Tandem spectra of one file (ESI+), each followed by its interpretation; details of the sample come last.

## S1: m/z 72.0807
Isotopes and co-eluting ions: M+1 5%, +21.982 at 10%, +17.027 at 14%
72.081 ... 100 C4H10N+ precursor; 57.057 ... 8; 55.054 ... 30 C4H7+ loss of NH3; 51.040 ... 5; 44.049 ... 13 C2H6N+ loss of C2H4; 43.889 ... 5
Annotation: Likely formula C4H9N ([M+H]+, ion C4H10N+). Retention 9.4 min. Collision energy 50.
Ranked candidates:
Pyrrolidine, C1CCNC1 as [M+H]+ 21%
1-amino-2-methylpropan-2-ol, CC(C)(O)CN as [M+H-H2O]+ 5%
not listed 74%

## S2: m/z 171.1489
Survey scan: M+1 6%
171.150 ... 41 C9H19N2O+ precursor; 114.921 ... 27; 108.928 ... 24; 89.071 ... 76 C3H9N2O+ loss of C6H10; 72.045 ... 100 C3H6NO+ loss of C6H13N; 64.089 ... 24; 46.065 ... 97 C2H8N+
Annotation: Likely 3-Cyclohexyl-1,1-dimethylurea, CN(C)C(=O)NC1CCCCC1 (C9H18N2O, [M+H]+). Class: Organic carbonic acids and derivatives. Retention 9.4 min. Collision energy 50.
Ranked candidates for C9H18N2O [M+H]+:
3-Cyclohexyl-1,1-dimethylurea, CN(C)C(=O)NC1CCCCC1 88%
not listed 12%

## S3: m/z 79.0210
79.021 ... 100; 77.018 ... 6; 63.998 ... 25; 62.982 ... 6; 61.011 ... 11 C2H5S+ loss of H2O; 47.905 ... 6; 40.579 ... 7
Annotation: [M+H]+ of C2H6OS; a weak lead is Dimethyl sulfoxide, C[S+](C)[O-] or something close to it. Retention 9.4 min. Collision energy 50.
Ranked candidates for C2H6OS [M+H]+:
Dimethyl sulfoxide, C[S+](C)[O-] 42%
2-Mercaptoethanol, OCCS 8%
not listed 50%

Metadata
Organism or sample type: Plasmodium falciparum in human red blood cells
MS platform: Thermo Orbitrap Exploris 240
Strain: PfD7-GFP
Time: 12 h
Dose: 41 µM
Material: red blood cells
Health: infected
This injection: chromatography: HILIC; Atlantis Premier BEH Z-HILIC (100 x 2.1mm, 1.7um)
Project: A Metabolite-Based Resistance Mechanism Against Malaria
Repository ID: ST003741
